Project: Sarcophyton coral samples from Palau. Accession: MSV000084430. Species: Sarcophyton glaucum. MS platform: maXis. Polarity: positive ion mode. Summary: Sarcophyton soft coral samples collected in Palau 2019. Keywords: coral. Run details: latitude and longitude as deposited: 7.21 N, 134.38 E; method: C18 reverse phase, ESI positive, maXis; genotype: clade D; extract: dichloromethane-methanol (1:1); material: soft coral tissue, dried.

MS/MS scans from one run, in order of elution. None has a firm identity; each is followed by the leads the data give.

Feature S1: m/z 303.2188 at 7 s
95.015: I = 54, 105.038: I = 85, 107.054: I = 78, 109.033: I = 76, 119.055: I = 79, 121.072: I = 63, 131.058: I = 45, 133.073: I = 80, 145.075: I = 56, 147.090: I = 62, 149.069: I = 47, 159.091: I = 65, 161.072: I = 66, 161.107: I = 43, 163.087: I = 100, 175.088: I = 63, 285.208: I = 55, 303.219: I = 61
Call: Mass differences fit H2O to 285.208. Small ions: 161.107 C10H13N2+.

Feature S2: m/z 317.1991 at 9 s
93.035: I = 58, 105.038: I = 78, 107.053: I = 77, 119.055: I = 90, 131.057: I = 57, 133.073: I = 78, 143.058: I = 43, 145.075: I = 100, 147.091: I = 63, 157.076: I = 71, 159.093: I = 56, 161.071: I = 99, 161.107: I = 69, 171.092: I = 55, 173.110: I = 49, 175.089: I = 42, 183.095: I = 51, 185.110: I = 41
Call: Small ions: 171.092 C11H11N2+, 161.107 C10H13N2+, 157.076 C10H9N2+.

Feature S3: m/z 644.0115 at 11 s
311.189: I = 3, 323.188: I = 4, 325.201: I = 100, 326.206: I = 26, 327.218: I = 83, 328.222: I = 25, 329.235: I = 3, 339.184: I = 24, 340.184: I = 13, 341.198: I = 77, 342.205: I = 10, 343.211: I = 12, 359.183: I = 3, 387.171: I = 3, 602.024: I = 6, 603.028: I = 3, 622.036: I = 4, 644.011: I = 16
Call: Reads as inorganic or metal-containing ion. A better scan would help confirm this.

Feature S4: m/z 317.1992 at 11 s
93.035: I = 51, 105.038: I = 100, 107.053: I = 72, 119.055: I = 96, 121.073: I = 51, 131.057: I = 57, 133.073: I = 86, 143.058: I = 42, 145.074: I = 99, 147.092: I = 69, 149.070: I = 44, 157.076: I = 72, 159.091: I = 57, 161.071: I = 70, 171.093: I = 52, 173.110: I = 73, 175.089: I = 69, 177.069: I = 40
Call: Small ions: 157.076 C10H9N2+.

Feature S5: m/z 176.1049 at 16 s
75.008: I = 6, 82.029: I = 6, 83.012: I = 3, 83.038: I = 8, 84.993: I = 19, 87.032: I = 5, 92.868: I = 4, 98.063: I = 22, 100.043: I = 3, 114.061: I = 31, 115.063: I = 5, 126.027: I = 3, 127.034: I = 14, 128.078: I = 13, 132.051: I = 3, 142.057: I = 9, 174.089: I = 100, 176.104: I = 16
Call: Small ions: 82.029 C4H4NO+, 75.008 C2H3O3+.

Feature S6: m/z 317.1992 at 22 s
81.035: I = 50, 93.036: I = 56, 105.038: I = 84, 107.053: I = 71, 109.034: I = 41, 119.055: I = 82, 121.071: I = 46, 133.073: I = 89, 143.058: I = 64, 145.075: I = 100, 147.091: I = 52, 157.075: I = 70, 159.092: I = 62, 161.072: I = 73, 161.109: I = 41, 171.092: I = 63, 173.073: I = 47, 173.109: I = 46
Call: Unassigned.

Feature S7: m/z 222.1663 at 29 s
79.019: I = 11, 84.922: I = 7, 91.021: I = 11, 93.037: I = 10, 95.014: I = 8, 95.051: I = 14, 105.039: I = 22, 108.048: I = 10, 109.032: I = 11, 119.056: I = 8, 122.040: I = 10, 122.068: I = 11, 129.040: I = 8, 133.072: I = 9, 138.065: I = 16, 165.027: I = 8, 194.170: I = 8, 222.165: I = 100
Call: Mass differences fit CO to 194.170.

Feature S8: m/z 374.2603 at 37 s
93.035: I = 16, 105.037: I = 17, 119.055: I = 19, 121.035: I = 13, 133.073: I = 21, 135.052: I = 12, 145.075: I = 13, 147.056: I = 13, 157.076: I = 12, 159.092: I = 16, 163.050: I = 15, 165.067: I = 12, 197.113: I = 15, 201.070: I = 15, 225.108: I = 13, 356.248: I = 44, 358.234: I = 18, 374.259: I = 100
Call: Mass differences fit H2O to 356.248. Small ions: 157.076 C10H9N2+.

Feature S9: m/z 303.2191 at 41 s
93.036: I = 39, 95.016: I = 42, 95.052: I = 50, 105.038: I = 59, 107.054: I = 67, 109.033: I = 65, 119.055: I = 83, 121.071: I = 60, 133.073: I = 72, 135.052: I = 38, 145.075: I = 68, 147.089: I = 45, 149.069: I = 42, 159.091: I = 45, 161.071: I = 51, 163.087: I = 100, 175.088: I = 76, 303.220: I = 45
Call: Unassigned.

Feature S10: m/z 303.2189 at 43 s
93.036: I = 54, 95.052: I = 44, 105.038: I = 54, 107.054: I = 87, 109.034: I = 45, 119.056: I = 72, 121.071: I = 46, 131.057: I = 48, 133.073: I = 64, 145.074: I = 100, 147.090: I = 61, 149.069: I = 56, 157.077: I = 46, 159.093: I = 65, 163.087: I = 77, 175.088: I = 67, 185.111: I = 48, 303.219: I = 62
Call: Small ions: 157.077 C10H9N2+.

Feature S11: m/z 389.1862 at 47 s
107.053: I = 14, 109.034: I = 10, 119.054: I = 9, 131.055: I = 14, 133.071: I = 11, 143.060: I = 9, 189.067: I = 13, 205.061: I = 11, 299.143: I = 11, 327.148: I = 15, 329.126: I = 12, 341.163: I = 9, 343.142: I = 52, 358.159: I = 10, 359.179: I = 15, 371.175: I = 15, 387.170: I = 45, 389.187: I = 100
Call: Mass differences fit H2O to 371.175. Small ions: 143.060 C9H7N2+.

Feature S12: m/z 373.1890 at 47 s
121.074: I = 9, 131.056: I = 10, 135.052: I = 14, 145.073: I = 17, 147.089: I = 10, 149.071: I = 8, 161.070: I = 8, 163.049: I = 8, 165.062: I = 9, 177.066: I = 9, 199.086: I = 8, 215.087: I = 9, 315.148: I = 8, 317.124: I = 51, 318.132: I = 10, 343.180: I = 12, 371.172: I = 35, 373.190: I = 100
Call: Unassigned.

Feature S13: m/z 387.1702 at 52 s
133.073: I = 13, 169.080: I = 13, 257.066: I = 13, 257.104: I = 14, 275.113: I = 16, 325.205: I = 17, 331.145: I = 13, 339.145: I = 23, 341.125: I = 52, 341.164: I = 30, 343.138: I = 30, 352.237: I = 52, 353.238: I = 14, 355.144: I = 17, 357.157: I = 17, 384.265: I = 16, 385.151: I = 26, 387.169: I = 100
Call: Ion formula probably C24H23N2O3+. A better scan would help confirm this.

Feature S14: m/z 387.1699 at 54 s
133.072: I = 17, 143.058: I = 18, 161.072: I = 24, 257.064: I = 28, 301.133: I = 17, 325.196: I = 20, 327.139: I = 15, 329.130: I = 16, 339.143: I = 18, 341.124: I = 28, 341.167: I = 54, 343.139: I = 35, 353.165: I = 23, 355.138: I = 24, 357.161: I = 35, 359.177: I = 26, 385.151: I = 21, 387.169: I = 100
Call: Ion formula probably C24H23N2O3+. A better scan would help confirm this.

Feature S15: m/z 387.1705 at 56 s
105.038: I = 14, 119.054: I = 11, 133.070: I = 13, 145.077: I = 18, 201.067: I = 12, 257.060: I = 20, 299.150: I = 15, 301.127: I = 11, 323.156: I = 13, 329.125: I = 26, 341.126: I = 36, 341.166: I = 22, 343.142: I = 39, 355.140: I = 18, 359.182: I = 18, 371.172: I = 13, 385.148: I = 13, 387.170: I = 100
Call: Ion formula probably C24H23N2O3+. A better scan would help confirm this.

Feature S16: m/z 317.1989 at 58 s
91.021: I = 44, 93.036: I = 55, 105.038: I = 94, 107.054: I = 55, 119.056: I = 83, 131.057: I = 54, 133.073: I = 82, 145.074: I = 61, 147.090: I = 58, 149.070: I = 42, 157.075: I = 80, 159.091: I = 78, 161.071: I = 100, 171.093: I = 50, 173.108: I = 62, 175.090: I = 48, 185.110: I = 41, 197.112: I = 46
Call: Small ions: 157.075 C10H9N2+.

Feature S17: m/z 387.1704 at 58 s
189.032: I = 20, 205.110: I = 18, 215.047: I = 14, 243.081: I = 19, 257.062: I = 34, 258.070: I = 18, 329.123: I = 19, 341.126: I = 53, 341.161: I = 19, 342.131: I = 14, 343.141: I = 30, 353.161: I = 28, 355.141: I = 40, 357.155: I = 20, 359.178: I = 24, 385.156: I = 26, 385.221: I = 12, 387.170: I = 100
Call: Ion formula probably C24H23N2O3+. A better scan would help confirm this.

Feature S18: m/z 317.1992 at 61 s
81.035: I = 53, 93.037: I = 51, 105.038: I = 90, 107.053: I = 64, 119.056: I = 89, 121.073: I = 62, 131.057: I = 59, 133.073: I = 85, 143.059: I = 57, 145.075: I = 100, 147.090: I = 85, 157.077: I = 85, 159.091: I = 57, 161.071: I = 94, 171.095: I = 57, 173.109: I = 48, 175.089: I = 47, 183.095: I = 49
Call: No annotation.

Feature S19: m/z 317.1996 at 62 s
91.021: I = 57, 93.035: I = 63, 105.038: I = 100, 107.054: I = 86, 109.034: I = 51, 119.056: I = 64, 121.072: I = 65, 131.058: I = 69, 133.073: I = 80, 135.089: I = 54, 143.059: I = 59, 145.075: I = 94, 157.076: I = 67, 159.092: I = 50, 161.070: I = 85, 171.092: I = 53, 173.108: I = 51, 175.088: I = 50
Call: Small ions: 171.092 C11H11N2+, 157.076 C10H9N2+.

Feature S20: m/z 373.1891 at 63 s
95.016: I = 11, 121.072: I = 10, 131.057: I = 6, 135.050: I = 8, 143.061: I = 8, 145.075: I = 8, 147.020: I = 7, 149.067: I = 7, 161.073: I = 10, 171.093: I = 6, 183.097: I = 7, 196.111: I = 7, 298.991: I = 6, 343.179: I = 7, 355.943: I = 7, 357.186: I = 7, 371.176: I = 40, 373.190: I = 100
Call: Mass differences fit CH2O to 343.179. Small ions: 143.061 C9H7N2+.

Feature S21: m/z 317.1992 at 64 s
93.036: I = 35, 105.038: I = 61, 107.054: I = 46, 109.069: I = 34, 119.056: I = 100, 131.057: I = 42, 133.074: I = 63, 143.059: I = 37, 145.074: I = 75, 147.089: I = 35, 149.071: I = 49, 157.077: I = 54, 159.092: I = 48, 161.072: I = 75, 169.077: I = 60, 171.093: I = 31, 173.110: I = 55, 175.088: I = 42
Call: Small ions: 169.077 C11H9N2+, 157.077 C10H9N2+.

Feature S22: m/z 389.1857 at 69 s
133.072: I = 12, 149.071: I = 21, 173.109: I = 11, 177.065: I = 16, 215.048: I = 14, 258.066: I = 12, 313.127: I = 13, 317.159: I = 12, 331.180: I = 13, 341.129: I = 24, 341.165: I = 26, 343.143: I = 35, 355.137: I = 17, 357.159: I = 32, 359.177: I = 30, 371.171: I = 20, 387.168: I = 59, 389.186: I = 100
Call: Mass differences fit CH4O to 357.159, C2H6O to 343.143.

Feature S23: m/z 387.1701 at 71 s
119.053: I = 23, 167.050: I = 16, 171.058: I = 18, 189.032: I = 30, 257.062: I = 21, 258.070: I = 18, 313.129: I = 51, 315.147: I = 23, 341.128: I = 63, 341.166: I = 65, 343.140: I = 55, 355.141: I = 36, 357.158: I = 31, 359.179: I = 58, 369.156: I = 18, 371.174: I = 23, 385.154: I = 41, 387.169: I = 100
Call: Mass differences fit CH2O to 357.158, C2H6O to 341.128.

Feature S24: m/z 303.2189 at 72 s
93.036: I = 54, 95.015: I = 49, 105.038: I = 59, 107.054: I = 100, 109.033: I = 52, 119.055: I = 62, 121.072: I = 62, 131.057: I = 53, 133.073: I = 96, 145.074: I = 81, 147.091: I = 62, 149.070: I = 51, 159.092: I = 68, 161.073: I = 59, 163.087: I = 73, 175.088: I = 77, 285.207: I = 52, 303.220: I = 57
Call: Mass differences fit H2O to 285.207.

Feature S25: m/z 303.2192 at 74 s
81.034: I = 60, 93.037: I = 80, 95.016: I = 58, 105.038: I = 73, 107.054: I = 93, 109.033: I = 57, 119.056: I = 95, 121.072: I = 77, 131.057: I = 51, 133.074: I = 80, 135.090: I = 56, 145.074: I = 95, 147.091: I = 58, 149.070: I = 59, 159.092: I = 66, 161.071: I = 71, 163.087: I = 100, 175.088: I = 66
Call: Small ions: 81.034 C5H5O+.
